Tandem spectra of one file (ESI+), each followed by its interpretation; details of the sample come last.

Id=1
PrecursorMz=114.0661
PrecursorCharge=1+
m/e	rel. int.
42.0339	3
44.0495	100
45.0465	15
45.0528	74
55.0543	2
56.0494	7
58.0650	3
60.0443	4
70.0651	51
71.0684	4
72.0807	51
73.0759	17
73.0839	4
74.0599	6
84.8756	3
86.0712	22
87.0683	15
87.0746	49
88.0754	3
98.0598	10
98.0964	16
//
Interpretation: [M+H]+ of C4H7N3O; best candidate, uncertain: Creatinine, CN1CC(=O)NC1=N. Much of the strong signal is not assigned to this ion. It comes off at 10.6 min. Energy setting: 35.

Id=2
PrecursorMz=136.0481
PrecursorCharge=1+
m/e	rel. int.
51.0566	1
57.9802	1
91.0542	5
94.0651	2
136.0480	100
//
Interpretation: Composition C4H7N3NaO+; not identified further. This ion alone may not settle the call. It comes off at 10.6 min. Energy setting: 35.

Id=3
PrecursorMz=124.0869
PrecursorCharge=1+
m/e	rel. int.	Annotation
42.0338	11	C2H4N+ (C4H6N2 lost)
83.0604	2	C4H7N2+ (C2H3N lost)
84.0444	1
124.0869	100	C6H10N3+ (precursor)
//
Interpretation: C6H10N3+; most likely C6H9N3 as [M+H]+. No structure assigned. Estimated probability 0.86. It comes off at 10.6 min. Energy setting: 35.
Structure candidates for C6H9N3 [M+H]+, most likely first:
2,4,6-trimethyl-1,3,5-triazine, Cc1nc(C)nc(C)n1, p=31%
not listed, p=69%

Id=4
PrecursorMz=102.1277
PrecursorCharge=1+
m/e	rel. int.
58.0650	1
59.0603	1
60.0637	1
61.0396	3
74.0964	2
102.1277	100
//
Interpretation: Composition C6H16N+; not identified further. It comes off at 10.6 min. Energy setting: 35.

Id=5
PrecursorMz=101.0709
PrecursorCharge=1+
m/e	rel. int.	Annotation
58.0653	1
59.0603	100	C2H7N2+ (C2H2O lost)
60.0443	13	C2H6NO+ (C2H3N lost)
60.0637	2
61.0396	6
74.0964	3
101.0709	34	C4H9N2O+ (precursor)
//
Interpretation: C4H9N2O+; most likely C4H8N2O as [M+H]+. No structure assigned. Estimated probability 0.82. It comes off at 10.6 min. Energy setting: 35.
Structure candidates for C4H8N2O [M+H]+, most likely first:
N-(1-aminoethylidene)acetamide, CC(=O)N=C(C)N, p=10%
N-(methyliminomethyl)acetamide, CN=CNC(C)=O, p=5%
not listed, p=85%

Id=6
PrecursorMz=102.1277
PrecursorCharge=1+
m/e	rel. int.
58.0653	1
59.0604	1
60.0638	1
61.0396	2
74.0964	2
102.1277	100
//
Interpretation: Composition C6H16N+; not identified further. It comes off at 10.6 min. Energy setting: 35.

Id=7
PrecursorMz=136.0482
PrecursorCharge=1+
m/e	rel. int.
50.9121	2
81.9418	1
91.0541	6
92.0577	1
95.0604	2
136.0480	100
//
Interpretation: Composition C4H7N3NaO+; not identified further. This ion alone may not settle the call. It comes off at 10.6 min. Energy setting: 35.

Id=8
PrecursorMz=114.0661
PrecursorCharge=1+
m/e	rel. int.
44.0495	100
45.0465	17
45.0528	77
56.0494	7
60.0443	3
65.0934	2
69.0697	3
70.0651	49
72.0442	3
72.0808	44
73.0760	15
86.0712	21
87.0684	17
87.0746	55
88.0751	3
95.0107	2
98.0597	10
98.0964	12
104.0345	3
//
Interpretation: [M+H]+ of C4H7N3O; best candidate, uncertain: Creatinine, CN1CC(=O)NC1=N. Much of the strong signal is not assigned to this ion. It comes off at 10.6 min. Energy setting: 35.

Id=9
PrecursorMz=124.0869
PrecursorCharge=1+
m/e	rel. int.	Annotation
42.0338	13	C2H4N+ (C4H6N2 lost)
83.0604	2	C4H7N2+ (C2H3N lost)
84.0445	1
124.0868	100	C6H10N3+ (precursor)
//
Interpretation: C6H10N3+; most likely C6H9N3 as [M+H]+. No structure assigned. Estimated probability 0.86. It comes off at 10.6 min. Energy setting: 35.
Structure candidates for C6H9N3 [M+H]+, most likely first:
2,4,6-trimethyl-1,3,5-triazine, Cc1nc(C)nc(C)n1, p=31%
not listed, p=69%

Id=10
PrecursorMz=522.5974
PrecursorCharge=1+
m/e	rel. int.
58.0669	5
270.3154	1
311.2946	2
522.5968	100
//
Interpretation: Ion formula probably C36H76N+. It comes off at 10.6 min. Energy setting: 35.

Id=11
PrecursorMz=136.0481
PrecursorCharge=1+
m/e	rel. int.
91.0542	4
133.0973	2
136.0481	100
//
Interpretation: Composition C4H7N3NaO+; not identified further. This ion alone may not settle the call. It comes off at 10.6 min. Energy setting: 35.

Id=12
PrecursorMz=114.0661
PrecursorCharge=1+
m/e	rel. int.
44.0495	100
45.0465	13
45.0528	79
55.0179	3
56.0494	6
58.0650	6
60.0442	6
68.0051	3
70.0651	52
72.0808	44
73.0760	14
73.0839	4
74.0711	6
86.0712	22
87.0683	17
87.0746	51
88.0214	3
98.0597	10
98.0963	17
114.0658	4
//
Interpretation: Tentatively Creatinine, CN1CC(=O)NC1=N or a related isomer (C4H7N3O, [M+H]+). Much of the strong signal is not assigned to this ion. It comes off at 10.6 min. Energy setting: 35.

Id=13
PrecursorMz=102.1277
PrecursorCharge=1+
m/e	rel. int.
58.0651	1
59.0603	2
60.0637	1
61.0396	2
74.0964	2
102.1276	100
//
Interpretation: Composition C6H16N+; not identified further. It comes off at 10.6 min. Energy setting: 35.

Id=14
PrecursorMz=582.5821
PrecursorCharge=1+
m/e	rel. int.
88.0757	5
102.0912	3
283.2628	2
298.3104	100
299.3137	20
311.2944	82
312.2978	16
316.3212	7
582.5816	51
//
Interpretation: Candidate ion formulas, none certain: C37H76NO3+ (score 0.88, explains 76%). The first would be C37H75NO3 as [M+H]+. Under C37H76NO3+: fragments: 316.3212 C19H42NO2+, 311.2944 C20H39O2+, 298.3104 C19H40NO+, 88.0757 C4H10NO+. It comes off at 10.6 min. Energy setting: 35.

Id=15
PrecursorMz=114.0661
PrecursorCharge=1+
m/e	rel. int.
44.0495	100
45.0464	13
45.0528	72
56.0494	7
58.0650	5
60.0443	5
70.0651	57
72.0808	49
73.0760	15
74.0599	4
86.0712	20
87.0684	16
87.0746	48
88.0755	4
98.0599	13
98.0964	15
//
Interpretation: [M+H]+ of C4H7N3O; best candidate, uncertain: Creatinine, CN1CC(=O)NC1=N. Much of the strong signal is not assigned to this ion. It comes off at 10.6 min. Energy setting: 35.

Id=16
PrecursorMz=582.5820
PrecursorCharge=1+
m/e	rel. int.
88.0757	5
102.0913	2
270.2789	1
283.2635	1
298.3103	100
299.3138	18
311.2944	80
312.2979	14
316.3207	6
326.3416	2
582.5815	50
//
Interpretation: Candidate ion formulas, none certain: C37H76NO3+ (score 0.88, explains 78%). The first would be C37H75NO3 as [M+H]+. Under C37H76NO3+: main product ions: 316.3207 C19H42NO2+, 311.2944 C20H39O2+, 298.3103 C19H40NO+, 88.0757 C4H10NO+. It comes off at 10.6 min. Energy setting: 35.

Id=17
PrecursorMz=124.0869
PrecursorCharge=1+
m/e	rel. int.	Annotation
42.0338	15	C2H4N+ (C4H6N2 lost)
83.0604	3	C4H7N2+ (C2H3N lost)
84.0442	1
124.0868	100	C6H10N3+ (precursor)
//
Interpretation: C6H10N3+; most likely C6H9N3 as [M+H]+. No structure assigned. Estimated probability 0.86. It comes off at 10.6 min. Energy setting: 35.
Structure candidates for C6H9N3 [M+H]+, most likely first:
2,4,6-trimethyl-1,3,5-triazine, Cc1nc(C)nc(C)n1, p=31%
not listed, p=69%

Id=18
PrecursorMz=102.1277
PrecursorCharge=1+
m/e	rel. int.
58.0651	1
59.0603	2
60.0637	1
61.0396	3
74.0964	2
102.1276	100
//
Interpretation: Composition C6H16N+; not identified further. It comes off at 10.6 min. Energy setting: 35.

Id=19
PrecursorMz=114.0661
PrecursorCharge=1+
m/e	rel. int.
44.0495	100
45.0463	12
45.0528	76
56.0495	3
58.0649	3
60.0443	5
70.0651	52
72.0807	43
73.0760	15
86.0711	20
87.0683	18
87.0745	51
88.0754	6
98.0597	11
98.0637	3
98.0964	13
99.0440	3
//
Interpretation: Tentatively Creatinine, CN1CC(=O)NC1=N or a related isomer (C4H7N3O, [M+H]+). Much of the strong signal is not assigned to this ion. It comes off at 10.6 min. Energy setting: 35.

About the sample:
MS platform: Thermo Orbitrap Exploris 480
Run type: pooled QC
Sample: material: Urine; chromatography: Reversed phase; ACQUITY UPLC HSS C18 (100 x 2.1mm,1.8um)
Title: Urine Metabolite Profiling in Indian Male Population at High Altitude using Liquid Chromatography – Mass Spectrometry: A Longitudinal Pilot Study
